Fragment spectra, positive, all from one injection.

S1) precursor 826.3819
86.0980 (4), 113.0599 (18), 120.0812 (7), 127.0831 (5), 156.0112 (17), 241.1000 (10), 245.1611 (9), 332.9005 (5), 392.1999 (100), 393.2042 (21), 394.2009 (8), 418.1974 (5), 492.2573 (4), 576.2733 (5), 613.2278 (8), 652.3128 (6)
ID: Small ions: 120.0812 C8H10N+, 113.0599 C6H9O2+. Formula: undetermined. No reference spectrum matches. Observed at 4.8 min.

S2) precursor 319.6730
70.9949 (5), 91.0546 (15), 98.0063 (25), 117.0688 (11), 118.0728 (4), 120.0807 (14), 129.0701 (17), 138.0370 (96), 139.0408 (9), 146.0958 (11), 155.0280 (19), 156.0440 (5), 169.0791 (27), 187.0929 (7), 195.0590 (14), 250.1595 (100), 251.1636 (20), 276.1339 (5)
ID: Small ions: 91.0546 C7H7+. Formula: undetermined. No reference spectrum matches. Observed at 4.9 min.

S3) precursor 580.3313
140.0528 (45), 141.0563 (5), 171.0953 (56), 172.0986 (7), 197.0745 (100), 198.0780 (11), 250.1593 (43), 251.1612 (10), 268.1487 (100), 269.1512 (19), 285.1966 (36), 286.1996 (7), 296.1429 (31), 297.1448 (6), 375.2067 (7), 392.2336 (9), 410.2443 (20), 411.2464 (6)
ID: Tentatively CC(C)c1nc(CN(C)C(=O)NC(C(=O)NC(Cc2ccccc2)CC(O)C(N)Cc2ccccc2)C(C)C)cs1 or a related isomer (C32H45N5O3S, [M+H]+). Likely class: Carboxylic acids and derivatives. (p = 0.52). Observed at 5.0 min.
Candidates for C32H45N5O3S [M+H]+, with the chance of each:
CC(C)c1nc(CN(C)C(=O)NC(C(=O)NC(Cc2ccccc2)CC(O)C(N)Cc2ccccc2)C(C)C)cs1 48%
none of these 52%
Assigned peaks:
140.0528 = C7H10NS+
171.0953 = C8H15N2S+
197.0745 = C9H13N2OS+
268.1487 = C13H22N3OS+
285.1966 = C18H25N2O+
375.2067 = C24H27N2O2+
392.2336 = C24H30N3O2+
410.2443 = C24H32N3O3+

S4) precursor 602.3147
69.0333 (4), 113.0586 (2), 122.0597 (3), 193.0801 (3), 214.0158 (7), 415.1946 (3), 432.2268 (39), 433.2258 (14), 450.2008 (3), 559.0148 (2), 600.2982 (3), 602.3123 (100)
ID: [M+Na]+ of C32H45N5O3S; best candidate, uncertain: CC(C)c1nc(CN(C)C(=O)NC(C(=O)NC(Cc2ccccc2)CC(O)C(N)Cc2ccccc2)C(C)C)cs1. Likely class: Carboxylic acids and derivatives. (p = 0.64). Observed at 5.1 min.
Candidates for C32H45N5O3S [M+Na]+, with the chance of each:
CC(C)c1nc(CN(C)C(=O)NC(C(=O)NC(Cc2ccccc2)CC(O)C(N)Cc2ccccc2)C(C)C)cs1 64%
CC(C)c1nc(CN(C)C(=O)NC(C(=O)NC(Cc2ccccc2)C(O)CC(N)Cc2ccccc2)C(C)C)cs1 3%
none of these 33%
Assigned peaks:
69.0333 = C4H5O+
122.0597 = C7H8NO+
193.0801 = C10H13N2S+
214.0158 = C7H5N5NaS+
432.2268 = C24H31N3NaO3+
450.2008 = C29H28N3S+
602.3123 = precursor

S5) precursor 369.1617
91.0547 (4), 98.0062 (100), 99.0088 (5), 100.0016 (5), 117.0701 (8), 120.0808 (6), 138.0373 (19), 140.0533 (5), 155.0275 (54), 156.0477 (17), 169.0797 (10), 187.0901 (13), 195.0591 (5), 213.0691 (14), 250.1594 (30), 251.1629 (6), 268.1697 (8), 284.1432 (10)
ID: Small ions: 120.0808 C8H10N+, 117.0701 C9H9+. Formula: undetermined. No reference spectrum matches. Observed at 5.3 min.

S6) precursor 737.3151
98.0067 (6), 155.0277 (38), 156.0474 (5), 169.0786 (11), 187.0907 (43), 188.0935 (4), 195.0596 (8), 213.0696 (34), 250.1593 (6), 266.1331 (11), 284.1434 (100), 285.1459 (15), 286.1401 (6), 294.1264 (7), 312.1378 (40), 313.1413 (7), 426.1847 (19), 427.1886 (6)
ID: [M+H]+ of C37H48N6O6S2; best candidate, uncertain: Hydroxy Ritonavir, CC(C)C(NC(=O)N(C)Cc1csc(C(C)(C)O)n1)C(=O)NC(Cc1ccccc1)CC(O)C(Cc1ccccc1)NC(=O)OCc1cncs1. Likely class: Carboxylic acids and derivatives. (p = 0.67). Observed at 5.3 min.
Candidates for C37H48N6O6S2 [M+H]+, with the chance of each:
Hydroxy Ritonavir, CC(C)C(NC(=O)N(C)Cc1csc(C(C)(C)O)n1)C(=O)NC(Cc1ccccc1)CC(O)C(Cc1ccccc1)NC(=O)OCc1cncs1 67%
none of these 33%
Assigned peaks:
98.0067 = C4H4NS+
155.0277 = C6H7N2OS+
156.0474 = C7H10NOS+
187.0907 = C8H15N2OS+
195.0596 = C9H11N2OS+
266.1331 = C13H20N3OS+

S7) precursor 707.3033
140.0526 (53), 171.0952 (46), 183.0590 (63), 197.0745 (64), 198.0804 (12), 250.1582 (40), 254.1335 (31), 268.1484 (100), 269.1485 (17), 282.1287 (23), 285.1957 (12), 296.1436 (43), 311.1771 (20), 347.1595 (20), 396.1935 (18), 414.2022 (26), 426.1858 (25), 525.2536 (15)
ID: C36H47N6O5S2+; most likely C36H46N6O5S2 as [M+H]+. No structure assigned. (p = 0.99). Observed at 5.6 min.
Candidates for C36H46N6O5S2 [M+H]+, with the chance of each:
CC(C)c1nc(CNC(=O)NC(C(=O)NC(Cc2ccccc2)CC(O)C(Cc2ccccc2)NC(=O)OCc2cncs2)C(C)C)cs1 26%
CC(C)c1nc(CN(C)C(=O)NC(C(=O)NC(Cc2ccccc2)CC(O)C(Cc2ccccc2)NC(=O)Oc2cncs2)C(C)C)cs1 (in silico) 4%
CC(C)c1nc(CNC(=O)NC(C(=O)NC(Cc2ccccc2)C(O)CC(Cc2ccccc2)NC(=O)OCc2cncs2)C(C)C)cs1 (in silico) 3%
none of these 67%
Assigned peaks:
140.0526 = C7H10NS+
171.0952 = C8H15N2S+
183.0590 = C8H11N2OS+
197.0745 = C9H13N2OS+
250.1582 = C10H24N3O2S+
268.1484 = C13H22N3OS+
269.1485 = C11H19N5O3+•
285.1957 = C18H25N2O+
396.1935 = C22H26N3O4+
525.2536 = C28H37N4O4S+

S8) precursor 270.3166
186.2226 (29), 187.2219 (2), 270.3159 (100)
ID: The ion is C18H40N+. Likely class: Organonitrogen compounds. (p = 1.00). Observed at 6.0 min.
Assigned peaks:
186.2226 = C12H28N+ (C6H12 lost)
270.3159 = precursor

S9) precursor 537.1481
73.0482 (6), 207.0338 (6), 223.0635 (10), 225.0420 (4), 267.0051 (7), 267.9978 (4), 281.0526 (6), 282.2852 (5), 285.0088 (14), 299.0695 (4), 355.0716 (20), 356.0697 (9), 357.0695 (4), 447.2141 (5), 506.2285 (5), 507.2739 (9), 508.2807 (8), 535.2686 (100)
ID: Reads as siloxane background ion. A better scan would help confirm this. (p = 0.91). Observed at 8.3 min.

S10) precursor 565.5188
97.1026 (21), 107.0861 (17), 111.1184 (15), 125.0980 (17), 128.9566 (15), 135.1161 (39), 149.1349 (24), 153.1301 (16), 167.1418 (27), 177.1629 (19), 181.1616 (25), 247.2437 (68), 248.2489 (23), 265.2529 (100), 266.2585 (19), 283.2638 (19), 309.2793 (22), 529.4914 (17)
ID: The ion is C36H69O4+. A better scan would help confirm this. Observed at 8.3 min.

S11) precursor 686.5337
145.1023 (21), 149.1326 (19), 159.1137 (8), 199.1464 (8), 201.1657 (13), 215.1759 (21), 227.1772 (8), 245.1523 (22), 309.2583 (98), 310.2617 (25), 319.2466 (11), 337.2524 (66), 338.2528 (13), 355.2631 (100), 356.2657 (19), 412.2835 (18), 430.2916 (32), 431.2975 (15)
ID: Small ions: 149.1326 C11H17+. Formula: undetermined. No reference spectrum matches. Observed at 9.9 min.

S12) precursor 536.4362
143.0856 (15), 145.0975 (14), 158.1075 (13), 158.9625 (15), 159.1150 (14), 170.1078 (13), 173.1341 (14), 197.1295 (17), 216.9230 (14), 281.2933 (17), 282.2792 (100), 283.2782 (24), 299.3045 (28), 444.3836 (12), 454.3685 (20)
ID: Small ions: 145.0975 C6H13N2O2+, 143.0856 C11H11+. Formula: undetermined. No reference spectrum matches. Observed at 11.9 min.

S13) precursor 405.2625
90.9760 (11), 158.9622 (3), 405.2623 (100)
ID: Tentative composition C22H38NaO5+. A better scan would help confirm this. Observed at 12.0 min.

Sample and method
Source: Homo sapiens
Acquired on: maXis
Preparation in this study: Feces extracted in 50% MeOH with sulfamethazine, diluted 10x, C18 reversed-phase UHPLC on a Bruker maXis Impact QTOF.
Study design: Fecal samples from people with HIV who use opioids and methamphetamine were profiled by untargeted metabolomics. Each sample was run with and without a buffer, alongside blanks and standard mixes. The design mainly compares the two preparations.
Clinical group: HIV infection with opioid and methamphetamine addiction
Material: feces
Extract: 50% methanol
Method: C18 RP-UHPLC, Bruker maXis Impact
Treatment: with buffer
Study: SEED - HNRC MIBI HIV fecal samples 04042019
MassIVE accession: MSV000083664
